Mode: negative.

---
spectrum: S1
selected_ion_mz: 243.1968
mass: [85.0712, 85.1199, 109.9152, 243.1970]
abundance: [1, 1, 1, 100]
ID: Tentative composition C14H27O3-.

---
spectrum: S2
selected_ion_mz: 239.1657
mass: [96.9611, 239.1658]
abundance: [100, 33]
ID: Tentative composition C14H23O3-. This ion alone may not settle the call.

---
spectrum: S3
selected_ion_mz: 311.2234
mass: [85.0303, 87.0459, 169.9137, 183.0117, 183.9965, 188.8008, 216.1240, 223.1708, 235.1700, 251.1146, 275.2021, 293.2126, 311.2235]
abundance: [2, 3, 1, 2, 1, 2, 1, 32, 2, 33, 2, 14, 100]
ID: Assigned ions: 293.2126 C18H29O3-, 223.1708 C14H23O2-, 87.0459 C4H7O2-. The ion is C18H31O4-. Likely class: Fatty Acyls. Confidence 1.00.

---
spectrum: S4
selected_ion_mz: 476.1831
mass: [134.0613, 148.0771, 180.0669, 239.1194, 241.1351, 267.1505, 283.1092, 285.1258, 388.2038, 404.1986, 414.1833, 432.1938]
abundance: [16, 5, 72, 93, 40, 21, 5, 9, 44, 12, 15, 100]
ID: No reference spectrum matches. Ranked ion formulas (unconfirmed): C24H31NO7P- (89% of fragment height). Precursor loses CO2 to 432.1938.

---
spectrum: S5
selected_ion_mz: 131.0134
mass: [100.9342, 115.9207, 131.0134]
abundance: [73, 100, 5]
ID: Likely inorganic or metal-containing ion. Confidence 0.80.

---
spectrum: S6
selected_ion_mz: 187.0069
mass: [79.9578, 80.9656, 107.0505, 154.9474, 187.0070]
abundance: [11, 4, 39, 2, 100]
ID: Fragment formulas: 107.0505 C7H7O-, 80.9656 HO3S-. Likely p-Cresol sulfate, Cc1ccc(OS(=O)(=O)O)cc1 (C7H8O4S, [M-H]-). Likely class: Organic sulfuric acids and derivatives. Confidence 0.74.
Candidates for C7H8O4S [M-H]-, with the chance of each: p-Cresol sulfate, Cc1ccc(OS(=O)(=O)O)cc1, p=0.74; o-cresol sulfate, Cc1ccccc1OS(=O)(=O)O, p=0.05; something else, p=0.21

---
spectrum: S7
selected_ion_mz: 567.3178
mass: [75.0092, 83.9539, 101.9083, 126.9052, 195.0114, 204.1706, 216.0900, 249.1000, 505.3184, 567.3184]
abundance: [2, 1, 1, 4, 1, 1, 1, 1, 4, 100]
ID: Peaks explained: 505.3184 C29H45O7-, 75.0092 C2H3O3-. Tentative composition C30H47O10-.

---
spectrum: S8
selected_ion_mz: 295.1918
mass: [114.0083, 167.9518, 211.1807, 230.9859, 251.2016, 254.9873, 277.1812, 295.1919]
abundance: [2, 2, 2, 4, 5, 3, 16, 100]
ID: Fragment formulas: 277.1812 C17H25O3-, 251.2016 C16H27O2-. Likely formula C17H28O4 ([M-H]-, ion C17H27O4-). Confidence 0.88.

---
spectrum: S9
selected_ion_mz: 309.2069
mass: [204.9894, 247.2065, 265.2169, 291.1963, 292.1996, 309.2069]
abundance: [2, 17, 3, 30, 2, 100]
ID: Peaks explained: 291.1963 C18H27O3-, 247.2065 C17H27O-. Tentatively the lipid FA 18:3;O2 (C18H30O4, [M-H]-). Confidence 0.50.

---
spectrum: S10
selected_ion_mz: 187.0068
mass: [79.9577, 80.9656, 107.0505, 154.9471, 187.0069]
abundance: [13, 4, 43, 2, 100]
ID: Assigned ions: 107.0505 C7H7O-, 80.9656 HO3S-. Likely p-Cresol sulfate, Cc1ccc(OS(=O)(=O)O)cc1 (C7H8O4S, [M-H]-). Likely class: Organic sulfuric acids and derivatives. Confidence 0.74.
Candidates for C7H8O4S [M-H]-, with the chance of each: p-Cresol sulfate, Cc1ccc(OS(=O)(=O)O)cc1, p=0.74; o-cresol sulfate, Cc1ccccc1OS(=O)(=O)O, p=0.05; something else, p=0.21

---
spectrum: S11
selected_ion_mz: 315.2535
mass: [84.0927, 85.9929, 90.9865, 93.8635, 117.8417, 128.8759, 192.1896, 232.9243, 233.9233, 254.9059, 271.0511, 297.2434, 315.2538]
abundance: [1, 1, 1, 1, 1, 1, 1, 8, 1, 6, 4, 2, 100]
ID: Tentative composition C18H35O4-.

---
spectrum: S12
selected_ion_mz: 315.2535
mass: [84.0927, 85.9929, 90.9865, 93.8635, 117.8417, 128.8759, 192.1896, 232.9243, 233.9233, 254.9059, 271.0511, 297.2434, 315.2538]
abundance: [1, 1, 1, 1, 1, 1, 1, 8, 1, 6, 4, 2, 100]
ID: Tentative composition C18H35O4-.

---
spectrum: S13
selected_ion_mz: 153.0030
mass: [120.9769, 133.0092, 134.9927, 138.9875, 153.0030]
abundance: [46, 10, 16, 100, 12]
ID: Likely inorganic or metal-containing ion. Confidence 0.80.

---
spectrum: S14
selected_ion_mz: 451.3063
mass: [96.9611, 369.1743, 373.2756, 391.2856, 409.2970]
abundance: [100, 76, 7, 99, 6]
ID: Main product ions: 409.2970 C24H41O5-, 391.2856 C24H39O4-, 373.2756 C24H37O3-. The ion is C26H43O6-. Some main peaks are unassigned, so the spectrum may be mixed.

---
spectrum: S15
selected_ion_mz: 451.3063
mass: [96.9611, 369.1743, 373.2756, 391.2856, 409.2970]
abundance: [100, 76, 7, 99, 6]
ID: Fragment formulas: 409.2970 C24H41O5-, 391.2856 C24H39O4-, 373.2756 C24H37O3-. The ion is C26H43O6-. Some main peaks are unassigned, so the spectrum may be mixed.
